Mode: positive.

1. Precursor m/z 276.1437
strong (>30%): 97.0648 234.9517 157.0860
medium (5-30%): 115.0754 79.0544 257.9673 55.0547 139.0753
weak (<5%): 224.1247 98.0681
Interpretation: Likely formula C12H18O6 ([M+NH4]+, ion C12H22NO6+). This scan alone may not settle the call. Elutes at 3.9 min.
Chance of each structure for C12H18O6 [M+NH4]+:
  (3,4-diacetyloxycyclohexyl) acetate, CC(=O)OC1CCC(OC(C)=O)C(OC(C)=O)C1, p=0.05
  (2,3-diacetyloxycyclohexyl) acetate, CC(=O)OC1CCCC(OC(C)=O)C1OC(C)=O, p=0.04
  [(2R,3S)-2,3-diacetyloxyhex-5-enyl] acetate, C=CCC(OC(C)=O)C(COC(C)=O)OC(C)=O, p=0.03
  2,2-bis(acetyloxymethyl)but-3-enyl acetate, C=CC(COC(C)=O)(COC(C)=O)COC(C)=O, p=0.03
  not listed, p=0.85
Fragment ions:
  55.0547 = C4H7+
  79.0544 = C6H7+
  97.0648 = C6H9O+
  115.0754 = C6H11O2+
  139.0753 = C8H11O2+
  157.0860 = C8H13O3+

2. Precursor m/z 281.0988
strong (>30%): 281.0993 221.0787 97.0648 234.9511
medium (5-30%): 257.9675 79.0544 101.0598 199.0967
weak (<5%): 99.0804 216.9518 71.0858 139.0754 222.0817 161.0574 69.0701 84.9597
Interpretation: Likely formula C12H18O6 ([M+Na]+, ion C12H18NaO6+). Elutes at 3.9 min.
Chance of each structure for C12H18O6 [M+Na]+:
  (2,3-diacetyloxycyclohexyl) acetate, CC(=O)OC1CCCC(OC(C)=O)C1OC(C)=O, p=0.06
  [(2R,3S)-2,3-diacetyloxyhex-5-enyl] acetate, C=CCC(OC(C)=O)C(COC(C)=O)OC(C)=O, p=0.04
  not listed, p=0.90
Fragment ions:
  69.0701 = C5H9+
  71.0858 = C5H11+
  79.0544 = C6H7+
  97.0648 = C6H9O+
  99.0804 = C6H11O+
  101.0598 = C5H9O2+
  139.0754 = C8H11O2+
  161.0574 = C8H10NaO2+
  199.0967 = C10H15O4+ (loss of C2H3NaO2)
  221.0787 = C10H14NaO4+ (loss of C2H4O2)
  281.0993 = C12H18NaO6+ precursor

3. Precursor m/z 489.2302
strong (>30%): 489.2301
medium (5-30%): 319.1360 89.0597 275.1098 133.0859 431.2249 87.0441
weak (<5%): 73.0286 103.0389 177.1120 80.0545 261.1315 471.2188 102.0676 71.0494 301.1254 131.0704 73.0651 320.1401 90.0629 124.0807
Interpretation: Likely formula C21H38O11 ([M+Na]+, ion C21H38NaO11+). Elutes at 4.0 min.
Fragment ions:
  71.0494 = C4H7O+
  73.0286 = C3H5O2+
  73.0651 = C4H9O+
  87.0441 = C4H7O2+
  89.0597 = C4H9O2+
  103.0389 = C4H7O3+
  131.0704 = C6H11O3+
  177.1120 = C8H17O4+
  261.1315 = C10H22NaO6+
  275.1098 = C10H20NaO7+
  301.1254 = C12H22NaO7+
  319.1360 = C12H24NaO8+
  431.2249 = C19H36NaO9+ (loss of C2H2O2)
  471.2188 = C21H36NaO10+ (loss of H2O)
  489.2301 = C21H38NaO11+ precursor

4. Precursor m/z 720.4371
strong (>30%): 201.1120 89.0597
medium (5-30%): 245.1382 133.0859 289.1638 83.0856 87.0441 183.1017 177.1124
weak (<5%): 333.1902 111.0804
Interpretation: Likely formula C32H62O16 ([M+NH4]+, ion C32H66NO16+). Elutes at 4.0 min.
Chance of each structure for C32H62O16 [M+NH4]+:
  O=C(CCCCCCC(=O)OCCOCCOCCOCCOCCOCCO)OCCOCCOCCOCCOCCOCCO (in silico), p=0.08
  O=C(O)CCCCCCC(=O)OCCOCCOCCOCCOCCOCCOCCOCCOCCOCCOCCOCCO (in silico), p=0.08
  not listed, p=0.84
Fragment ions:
  83.0856 = C6H11+
  87.0441 = C4H7O2+
  89.0597 = C4H9O2+
  111.0804 = C7H11O+
  177.1124 = C8H17O4+
  183.1017 = C10H15O3+
  201.1120 = C10H17O4+
  245.1382 = C12H21O5+
  289.1638 = C14H25O6+
  333.1902 = C16H29O7+

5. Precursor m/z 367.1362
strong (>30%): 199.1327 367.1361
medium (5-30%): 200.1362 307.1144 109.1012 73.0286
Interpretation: Likely formula C16H24O8 ([M+Na]+, ion C16H24NaO8+). Elutes at 4.0 min.
Fragment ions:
  73.0286 = C3H5O2+
  109.1012 = C8H13+
  199.1327 = C11H19O3+
  307.1144 = C14H20NaO6+ (loss of C2H4O2)
  367.1361 = C16H24NaO8+ precursor

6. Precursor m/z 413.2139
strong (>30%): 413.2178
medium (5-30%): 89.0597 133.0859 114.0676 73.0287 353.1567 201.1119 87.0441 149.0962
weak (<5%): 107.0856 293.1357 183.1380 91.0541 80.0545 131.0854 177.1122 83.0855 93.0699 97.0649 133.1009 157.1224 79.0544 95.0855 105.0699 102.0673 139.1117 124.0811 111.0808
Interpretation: Small ions: 157.1224 C9H17O2+, 149.0962 C10H13O+, 131.0854 C10H11+, 111.0808 C7H11O+, 107.0856 C8H11+, 105.0699 C8H9+, 97.0649 C6H9O+, 95.0855 C7H11+, 93.0699 C7H9+, 91.0541 C7H7+, 89.0597 C4H9O2+, 87.0441 C4H7O2+, 83.0855 C6H11+, 79.0544 C6H7+, 73.0287 C3H5O2+. Commonly read as 89.0597 (polyethylene glycol unit), though other structures fit. Ranked ion formulas (unconfirmed): C19H34NaO8+ (score 0.21, explains 96%). Elutes at 4.0 min.

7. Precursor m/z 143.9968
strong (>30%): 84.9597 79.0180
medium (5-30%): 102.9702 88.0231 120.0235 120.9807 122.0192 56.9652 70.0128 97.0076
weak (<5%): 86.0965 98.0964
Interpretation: Likely inorganic or metal-containing ion. This scan alone may not settle the call. Elutes at 4.1 min.

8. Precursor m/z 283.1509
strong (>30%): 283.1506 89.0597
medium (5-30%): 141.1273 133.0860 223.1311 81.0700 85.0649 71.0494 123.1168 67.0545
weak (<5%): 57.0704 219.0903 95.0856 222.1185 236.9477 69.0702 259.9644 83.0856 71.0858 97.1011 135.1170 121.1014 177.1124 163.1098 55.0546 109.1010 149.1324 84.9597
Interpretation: Ion formula probably C13H24NaO5+. Elutes at 4.1 min.
Fragment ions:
  55.0546 = C4H7+
  57.0704 = C4H9+
  67.0545 = C5H7+
  69.0702 = C5H9+
  71.0494 = C4H7O+
  71.0858 = C5H11+
  81.0700 = C6H9+
  83.0856 = C6H11+
  85.0649 = C5H9O+
  89.0597 = C4H9O2+
  95.0856 = C7H11+
  97.1011 = C7H13+
  109.1010 = C8H13+
  121.1014 = C9H13+
  123.1168 = C9H15+
  135.1170 = C10H15+
  141.1273 = C9H17O+
  149.1324 = C11H17+
  163.1098 = C9H16NaO+
  177.1124 = C8H17O4+
  223.1311 = C11H20NaO3+ (loss of C2H4O2)
  283.1506 = C13H24NaO5+ precursor

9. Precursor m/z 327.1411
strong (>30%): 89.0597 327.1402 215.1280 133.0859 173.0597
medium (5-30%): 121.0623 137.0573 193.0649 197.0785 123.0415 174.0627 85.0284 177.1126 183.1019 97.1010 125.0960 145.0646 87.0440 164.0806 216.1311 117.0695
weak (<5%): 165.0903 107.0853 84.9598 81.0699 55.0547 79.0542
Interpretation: Ion formula probably C14H24NaO7+. Another ion of the same compound would help confirm this. Elutes at 4.1 min.
Fragment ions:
  55.0547 = C4H7+
  79.0542 = C6H7+
  81.0699 = C6H9+
  85.0284 = C4H5O2+
  87.0440 = C4H7O2+
  89.0597 = C4H9O2+
  97.1010 = C7H13+
  107.0853 = C8H11+
  117.0695 = C9H9+
  121.0623 = C6H10NaO+
  123.0415 = C5H8NaO2+
  125.0960 = C8H13O+
  137.0573 = C6H10NaO2+
  145.0646 = C10H9O+
  165.0903 = C10H13O2+
  173.0597 = C11H9O2+
  177.1126 = C8H17O4+
  183.1019 = C10H15O3+
  197.0785 = C8H14NaO4+
  215.1280 = C11H19O4+
  327.1402 = C14H24NaO7+ precursor

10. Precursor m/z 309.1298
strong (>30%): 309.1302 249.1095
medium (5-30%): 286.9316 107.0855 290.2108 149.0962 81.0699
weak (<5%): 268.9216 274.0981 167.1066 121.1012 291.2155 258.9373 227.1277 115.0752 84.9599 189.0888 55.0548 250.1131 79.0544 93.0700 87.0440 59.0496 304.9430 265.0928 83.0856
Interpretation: Likely formula C14H22O6 ([M+Na]+, ion C14H22NaO6+). Elutes at 4.1 min.
Fragment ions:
  55.0548 = C4H7+
  59.0496 = C3H7O+
  79.0544 = C6H7+
  81.0699 = C6H9+
  83.0856 = C6H11+
  87.0440 = C4H7O2+
  93.0700 = C7H9+
  107.0855 = C8H11+
  115.0752 = C6H11O2+
  121.1012 = C9H13+
  149.0962 = C10H13O+
  167.1066 = C10H15O2+
  189.0888 = C10H14NaO2+
  227.1277 = C12H19O4+ (loss of C2H3NaO2)
  249.1095 = C12H18NaO4+ (loss of C2H4O2)
  309.1302 = C14H22NaO6+ precursor

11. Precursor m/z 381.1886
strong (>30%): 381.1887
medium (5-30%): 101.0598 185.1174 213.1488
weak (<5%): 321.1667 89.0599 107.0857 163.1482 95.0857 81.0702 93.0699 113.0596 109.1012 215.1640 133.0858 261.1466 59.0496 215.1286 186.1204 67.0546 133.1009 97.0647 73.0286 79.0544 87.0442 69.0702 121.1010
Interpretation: Ion formula probably C20H29O7+. This scan alone may not settle the call. Elutes at 4.2 min.
Chance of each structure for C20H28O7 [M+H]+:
  CC1CC23CC1CCC2C1(C(=O)O)CCC(O)C(C)(C(=O)O)C1C3C(=O)O, p=0.19
  not listed, p=0.81
Fragment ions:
  59.0496 = C3H7O+
  67.0546 = C5H7+
  69.0702 = C5H9+
  73.0286 = C3H5O2+
  79.0544 = C6H7+
  81.0702 = C6H9+
  87.0442 = C4H7O2+
  89.0599 = C4H9O2+
  93.0699 = C7H9+
  95.0857 = C7H11+
  97.0647 = C6H9O+
  101.0598 = C5H9O2+
  107.0857 = C8H11+
  109.1012 = C8H13+
  113.0596 = C6H9O2+
  121.1010 = C9H13+
  163.1482 = C12H19+
  185.1174 = C10H17O3+
  213.1488 = C12H21O3+
  215.1286 = C11H19O4+
  215.1640 = C12H23O3+
  381.1887 = C20H29O7+ precursor

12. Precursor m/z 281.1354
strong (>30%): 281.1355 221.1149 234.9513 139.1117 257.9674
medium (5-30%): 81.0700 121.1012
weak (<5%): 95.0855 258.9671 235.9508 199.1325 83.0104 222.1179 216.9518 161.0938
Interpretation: Likely metal adduct ion. Elutes at 4.2 min.

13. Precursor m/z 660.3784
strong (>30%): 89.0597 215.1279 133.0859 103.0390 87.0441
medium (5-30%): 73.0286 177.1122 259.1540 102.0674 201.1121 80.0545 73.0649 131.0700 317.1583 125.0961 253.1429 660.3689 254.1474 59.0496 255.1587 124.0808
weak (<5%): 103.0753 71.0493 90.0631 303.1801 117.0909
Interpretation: Likely formula C29H54O15 ([M+NH4]+, ion C29H58NO15+). This scan alone may not settle the call. Elutes at 4.2 min.
Chance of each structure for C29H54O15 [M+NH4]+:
  O=C(O)CCCCCCCC(=O)OCCOCCOCCOCCOCCOCCOCCOCCOCCOCC(=O)O (in silico), p=0.19
  not listed, p=0.81
Fragment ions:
  59.0496 = C3H7O+
  71.0493 = C4H7O+
  73.0286 = C3H5O2+
  73.0649 = C4H9O+
  87.0441 = C4H7O2+
  89.0597 = C4H9O2+
  103.0390 = C4H7O3+
  103.0753 = C5H11O2+
  117.0909 = C6H13O2+
  125.0961 = C8H13O+
  131.0700 = C6H11O3+
  177.1122 = C8H17O4+
  201.1121 = C10H17O4+
  215.1279 = C11H19O4+
  253.1429 = C14H21O4+
  255.1587 = C14H23O4+
  259.1540 = C13H23O5+
  303.1801 = C15H27O6+
  317.1583 = C15H25O7+

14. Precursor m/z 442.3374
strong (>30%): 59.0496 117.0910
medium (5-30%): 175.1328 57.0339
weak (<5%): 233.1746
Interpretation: [M+NH4]+ of C21H44O8, probably PPG (7), CC(O)COC(C)COC(C)COC(C)COC(C)COC(C)COC(C)CO. Elutes at 4.2 min.
Chance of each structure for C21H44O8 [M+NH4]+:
  PPG (7), CC(O)COC(C)COC(C)COC(C)COC(C)COC(C)COC(C)CO, p=0.86
  CC(O)COCC(C)OCC(C)OCC(C)OCC(C)OCC(C)OCC(C)O, p=0.03
  not listed, p=0.11
Fragment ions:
  57.0339 = C3H5O+
  59.0496 = C3H7O+
  117.0910 = C6H13O2+
  175.1328 = C9H19O3+
  233.1746 = C12H25O4+

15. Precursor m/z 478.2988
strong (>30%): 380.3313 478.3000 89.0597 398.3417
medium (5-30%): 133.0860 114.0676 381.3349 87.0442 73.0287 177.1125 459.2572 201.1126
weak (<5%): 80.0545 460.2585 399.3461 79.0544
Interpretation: Likely formula C27H43NO4S ([M+H]+, ion C27H44NO4S+). This scan alone may not settle the call. Elutes at 4.2 min.
Fragment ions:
  73.0287 = C3H5O2+
  79.0544 = C6H7+
  87.0442 = C4H7O2+
  201.1126 = C10H17O4+
  380.3313 = C27H42N+ (loss of H2O4S)
  398.3417 = C27H44NO+ (loss of SO3)
  478.3000 = C27H44NO4S+ precursor

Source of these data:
Sample origin: Homo sapiens
Acquired on: Q Exactive
Study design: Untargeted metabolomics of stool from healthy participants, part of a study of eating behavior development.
Sample metadata: clinical group: healthy; extract: ethanol-water (9:1); material: stool; method: C18 RP-UHPLC, Q Exactive, positive mode
Dataset: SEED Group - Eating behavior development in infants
